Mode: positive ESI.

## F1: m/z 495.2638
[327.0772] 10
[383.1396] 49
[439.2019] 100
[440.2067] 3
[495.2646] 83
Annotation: Tentatively tris(4-tert-butylphenyl) phosphate, CC(C)(C)c1ccc(OP(=O)(Oc2ccc(C(C)(C)C)cc2)Oc2ccc(C(C)(C)C)cc2)cc1 (C30H39O4P, [M+H]+). Likely class: Organic phosphoric acids and derivatives. Retention time: 21.6 min.
Fragment ions: 327.0772: C18H16O4P+; 383.1396: C22H24O4P+; 439.2019: C26H32O4P+ loss of C4H8; 495.2646: C30H40O4P+ precursor
Chance of each structure for C30H39O4P [M+H]+: tris(4-tert-butylphenyl) phosphate, CC(C)(C)c1ccc(OP(=O)(Oc2ccc(C(C)(C)C)cc2)Oc2ccc(C(C)(C)C)cc2)cc1 (0.54); Tris(tert-butylphenyl) phosphate, CC(C)(C)c1ccccc1OP(=O)(Oc1ccccc1C(C)(C)C)Oc1ccccc1C(C)(C)C (0.09); tris[4-(2-methylpropyl)phenyl] phosphate, CC(C)Cc1ccc(OP(=O)(Oc2ccc(CC(C)C)cc2)Oc2ccc(CC(C)C)cc2)cc1 (0.06); not listed (0.31)

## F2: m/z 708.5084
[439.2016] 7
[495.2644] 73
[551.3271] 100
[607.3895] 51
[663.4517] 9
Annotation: Tentative formulas, best first: C44H71NO4P+ (100% of fragment height). Retention time: 21.6 min.

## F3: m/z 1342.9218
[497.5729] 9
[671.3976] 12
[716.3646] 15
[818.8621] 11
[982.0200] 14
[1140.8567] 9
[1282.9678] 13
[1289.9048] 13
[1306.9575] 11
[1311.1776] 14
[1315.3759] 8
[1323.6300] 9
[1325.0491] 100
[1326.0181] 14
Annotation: Ion formula C84H130NO8P2+; adduct and structure open. This ion alone may not settle the call. Some main peaks are unassigned, so the spectrum may be mixed. Retention time: 21.8 min.

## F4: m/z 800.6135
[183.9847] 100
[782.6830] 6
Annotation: Tentative composition C45H87NO8P+. A better scan would help confirm this. Some main peaks are unassigned, so the spectrum may be mixed. Retention time: 21.8 min.

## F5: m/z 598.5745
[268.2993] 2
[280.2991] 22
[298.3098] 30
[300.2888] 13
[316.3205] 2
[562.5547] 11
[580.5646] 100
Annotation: A weak lead: Cer 37:0;O3, C37H75NO4, [M+H]+. Retention time: 21.9 min.
Fragment ions: 280.2991: C19H38N+; 298.3098: C19H40NO+; 300.2888: C18H38NO2+; 562.5547: C37H72NO2+ loss of 2 H2O; 580.5646: C37H74NO3+ loss of H2O

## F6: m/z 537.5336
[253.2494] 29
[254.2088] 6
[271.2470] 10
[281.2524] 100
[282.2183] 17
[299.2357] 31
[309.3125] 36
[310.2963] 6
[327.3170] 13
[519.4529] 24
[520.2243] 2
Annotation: Ion formula C34H69N2O2+; adduct and structure open. A better scan would help confirm this. Some main peaks are unassigned, so the spectrum may be mixed. Retention time: 22.0 min.

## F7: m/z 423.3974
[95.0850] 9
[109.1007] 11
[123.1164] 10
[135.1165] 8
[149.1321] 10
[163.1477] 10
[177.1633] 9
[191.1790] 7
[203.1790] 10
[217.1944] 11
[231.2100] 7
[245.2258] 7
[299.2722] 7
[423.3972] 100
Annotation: Tentative composition C31H51+. Retention time: 22.1 min.
Fragment ions: 95.0850: C7H11+; 109.1007: C8H13+; 123.1164: C9H15+; 135.1165: C10H15+; 149.1321: C11H17+; 163.1477: C12H19+; 177.1633: C13H21+; 191.1790: C14H23+; 203.1790: C15H23+; 217.1944: C16H25+; 231.2100: C17H27+; 245.2258: C18H29+; 299.2722: C22H35+; 423.3972: C31H51+ precursor

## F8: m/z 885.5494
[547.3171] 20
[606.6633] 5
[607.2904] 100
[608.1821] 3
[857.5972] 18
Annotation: Tentatively Pheophytin-b, C=Cc1c(C)c2cc3nc(c4c5[nH]c(cc6nc(cc1[nH]2)C(C=O)=C6CC)c(C)c5C(=O)C4C(=O)OC)C(CCC(=O)OCC=C(C)CCCC(C)CCCC(C)CCCC(C)C)C3C or a related isomer (C55H72N4O6, [M+H]+). Likely class: Tetrapyrroles and derivatives. A better scan would help confirm this. Retention time: 22.1 min.
Fragment ions: 607.2904: C36H39N4O5+
Chance of each structure for C55H72N4O6 [M+H]+: Pheophytin-b, C=Cc1c(C)c2cc3nc(c4c5[nH]c(cc6nc(cc1[nH]2)C(C=O)=C6CC)c(C)c5C(=O)C4C(=O)OC)C(CCC(=O)OCC=C(C)CCCC(C)CCCC(C)CCCC(C)C)C3C (0.61); not listed (0.39)

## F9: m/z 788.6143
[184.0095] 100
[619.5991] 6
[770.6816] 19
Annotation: Tentative composition C44H87NO8P+. Retention time: 22.1 min.

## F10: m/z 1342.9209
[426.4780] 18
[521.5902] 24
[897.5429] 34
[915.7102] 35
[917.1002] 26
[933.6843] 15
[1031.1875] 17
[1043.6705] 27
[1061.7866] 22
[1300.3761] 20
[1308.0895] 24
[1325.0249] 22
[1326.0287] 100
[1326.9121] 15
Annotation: Ion formula C84H130NO8P2+; adduct and structure open. This ion alone may not settle the call. Some main peaks are unassigned, so the spectrum may be mixed. Retention time: 22.1 min.

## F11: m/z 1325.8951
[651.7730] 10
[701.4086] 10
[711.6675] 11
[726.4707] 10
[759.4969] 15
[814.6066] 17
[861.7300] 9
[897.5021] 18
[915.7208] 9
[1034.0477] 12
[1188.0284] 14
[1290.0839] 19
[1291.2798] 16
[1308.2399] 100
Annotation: Ion formula C84H127O8P2+; adduct and structure open. This ion alone may not settle the call. Some main peaks are unassigned, so the spectrum may be mixed. Retention time: 22.2 min.

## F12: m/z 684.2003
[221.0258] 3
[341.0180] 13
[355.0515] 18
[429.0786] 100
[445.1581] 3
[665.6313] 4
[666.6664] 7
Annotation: Likely siloxane background ion. A better scan would help confirm this. Retention time: 22.2 min.

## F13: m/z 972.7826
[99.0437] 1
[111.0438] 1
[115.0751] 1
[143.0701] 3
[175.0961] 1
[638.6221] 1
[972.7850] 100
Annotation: Fragments with one fitting formula: 143.0701 C7H11O3+, 115.0751 C6H11O2+, 111.0438 C6H7O2+. Retention time: 22.2 min.

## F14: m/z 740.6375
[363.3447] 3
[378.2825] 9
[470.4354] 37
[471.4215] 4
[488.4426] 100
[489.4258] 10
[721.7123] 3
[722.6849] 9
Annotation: Tentative composition C44H86NO7+. A better scan would help confirm this. Retention time: 22.2 min.
Fragment ions: 378.2825: C19H40NO6+

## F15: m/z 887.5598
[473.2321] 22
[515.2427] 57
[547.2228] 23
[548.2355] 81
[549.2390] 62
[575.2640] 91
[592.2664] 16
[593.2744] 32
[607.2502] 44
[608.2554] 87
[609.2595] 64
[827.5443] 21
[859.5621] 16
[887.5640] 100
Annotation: Tentative composition C55H73N4O6+. What was isolated is the M+2 isotope of that ion. Retention time: 22.2 min.

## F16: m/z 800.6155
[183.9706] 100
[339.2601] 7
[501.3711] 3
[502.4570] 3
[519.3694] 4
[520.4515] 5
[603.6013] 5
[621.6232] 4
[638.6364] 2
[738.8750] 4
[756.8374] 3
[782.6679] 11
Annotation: Tentative composition C45H87NO8P+. A better scan would help confirm this. Some main peaks are unassigned, so the spectrum may be mixed. Retention time: 22.3 min.

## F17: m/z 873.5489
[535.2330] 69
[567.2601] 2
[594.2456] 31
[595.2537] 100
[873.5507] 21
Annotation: Ion C54H73N4O6+, likely [M+H]+ of C54H72N4O6; structure open. Likely class: Tetrapyrroles and derivatives. Retention time: 22.3 min.
Fragment ions: 535.2330: C32H31N4O4+; 594.2456: C34H34N4O6+•; 595.2537: C34H35N4O6+; 873.5507: C54H73N4O6+ precursor
Chance of each structure for C54H72N4O6 [M+H]+: CCC1=C(C)c2cc3[nH]c(cc4nc(c5c6[nH]c(cc1n2)c(C)c6C(=O)C5C(=O)OC)C(CCC(=O)OCC=C(C)CCCC(C)CCCC(C)CCCC(C)C)C4C)c(C)c3C=O (0.30); C=CC1=C(C)C2=NC1=CC1=NC(=CC3=C(C)C4=C(O)C(O)(C(=O)OC)C(=C5NC(=C2)CC5CCC(=O)OCC=C(C)CCCC(C)CCCC(C)CCCC(C)C)C4=N3)C(CC)=C1C (0.05); not listed (0.65)

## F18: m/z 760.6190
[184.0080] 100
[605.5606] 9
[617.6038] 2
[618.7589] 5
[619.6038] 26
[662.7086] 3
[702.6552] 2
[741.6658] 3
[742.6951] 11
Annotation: Tentative composition C43H87NO7P+. A better scan would help confirm this. Retention time: 22.3 min.

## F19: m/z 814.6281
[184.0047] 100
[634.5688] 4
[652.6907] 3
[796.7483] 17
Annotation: Tentative composition C46H89NO8P+. Retention time: 22.4 min.

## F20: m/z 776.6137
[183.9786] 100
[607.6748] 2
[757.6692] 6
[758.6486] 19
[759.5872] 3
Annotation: Tentative composition C43H87NO8P+. Likely class: Glycerophospholipids. A better scan would help confirm this. Retention time: 22.4 min.

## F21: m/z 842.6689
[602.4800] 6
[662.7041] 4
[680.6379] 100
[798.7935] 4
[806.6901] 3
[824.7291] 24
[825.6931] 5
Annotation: Tentative composition C48H92NO10+. A better scan would help confirm this. Retention time: 22.5 min.

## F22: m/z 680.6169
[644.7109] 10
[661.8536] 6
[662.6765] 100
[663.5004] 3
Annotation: Ion formula C42H82NO5+; adduct and structure open. A better scan would help confirm this. Some main peaks are unassigned, so the spectrum may be mixed. Retention time: 22.6 min.

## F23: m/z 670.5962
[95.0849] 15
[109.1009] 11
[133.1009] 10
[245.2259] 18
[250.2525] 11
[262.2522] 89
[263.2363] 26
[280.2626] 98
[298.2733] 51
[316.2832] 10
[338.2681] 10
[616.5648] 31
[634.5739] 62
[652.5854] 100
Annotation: A weak lead: Cer 40:1;O5, C40H79NO6, [M+H]+. Retention time: 22.6 min.
Fragment ions: 95.0849: C7H11+; 109.1009: C8H13+; 133.1009: C10H13+; 245.2259: C18H29+; 250.2525: C17H32N+; 262.2522: C18H32N+; 263.2363: C18H31O+; 280.2626: C18H34NO+; 298.2733: C18H36NO2+; 316.2832: C18H38NO3+; 338.2681: C20H36NO3+; 616.5648: C40H74NO3+ loss of 3 H2O; 634.5739: C40H76NO4+ loss of 2 H2O; 652.5854: C40H78NO5+ loss of H2O

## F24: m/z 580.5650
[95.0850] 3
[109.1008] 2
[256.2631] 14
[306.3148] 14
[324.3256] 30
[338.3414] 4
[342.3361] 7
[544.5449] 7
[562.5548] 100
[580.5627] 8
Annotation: A weak lead: Cer 37:1;O2, C37H73NO3, [M+H]+. Retention time: 22.6 min.
Fragment ions: 256.2631: C16H34NO+; 306.3148: C21H40N+; 324.3256: C21H42NO+; 342.3361: C21H44NO2+; 544.5449: C37H70NO+ loss of 2 H2O; 562.5548: C37H72NO2+ loss of H2O; 580.5627: C37H74NO3+ precursor

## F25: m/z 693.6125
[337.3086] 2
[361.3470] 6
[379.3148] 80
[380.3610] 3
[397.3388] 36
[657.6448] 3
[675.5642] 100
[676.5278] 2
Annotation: Ion formula C42H81N2O5+; adduct and structure open. A better scan would help confirm this. Retention time: 22.6 min.

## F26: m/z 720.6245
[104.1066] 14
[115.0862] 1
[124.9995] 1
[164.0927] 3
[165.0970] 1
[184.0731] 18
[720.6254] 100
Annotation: A weak lead: LPC O-33:0, C41H86NO6P, [M+H]+. Retention time: 22.6 min.
Fragment ions: 104.1066: C5H14NO+; 184.0731: C5H15NO4P+; 720.6254: C41H87NO6P+ precursor

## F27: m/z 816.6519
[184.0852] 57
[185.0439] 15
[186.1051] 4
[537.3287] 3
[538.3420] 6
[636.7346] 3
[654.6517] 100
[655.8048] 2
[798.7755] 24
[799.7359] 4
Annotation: Ion C46H90NO10+, likely [M+H]+ of C46H89NO10; structure open. A better scan would help confirm this. Retention time: 22.6 min.
Fragment ions: 185.0439: C8H9O5+

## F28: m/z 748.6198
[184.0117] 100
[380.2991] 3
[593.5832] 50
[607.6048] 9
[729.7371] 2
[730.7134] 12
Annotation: Ion formula C42H87NO7P+; adduct and structure open. A better scan would help confirm this. Retention time: 22.6 min.
Fragment ions: 593.5832: C39H77O3+

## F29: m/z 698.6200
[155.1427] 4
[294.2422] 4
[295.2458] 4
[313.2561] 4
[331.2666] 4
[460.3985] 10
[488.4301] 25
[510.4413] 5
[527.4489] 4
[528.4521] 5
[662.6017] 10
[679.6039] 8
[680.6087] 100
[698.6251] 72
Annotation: Likely inorganic or metal-containing ion. A better scan would help confirm this. Retention time: 22.7 min.

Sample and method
Source given for the study: soil microbial community
MS platform: LTQ Orbitrap Velos Pro
Study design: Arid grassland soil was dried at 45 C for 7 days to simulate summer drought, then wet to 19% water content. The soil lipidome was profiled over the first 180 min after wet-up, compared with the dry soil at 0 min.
This injection: method: LC-MS/MS positive mode, reversed-phase lipidomics; time: 30 min after wet-up; material: arid grassland soil; treatment: rewetting with water to 19% gravimetric water
Dataset: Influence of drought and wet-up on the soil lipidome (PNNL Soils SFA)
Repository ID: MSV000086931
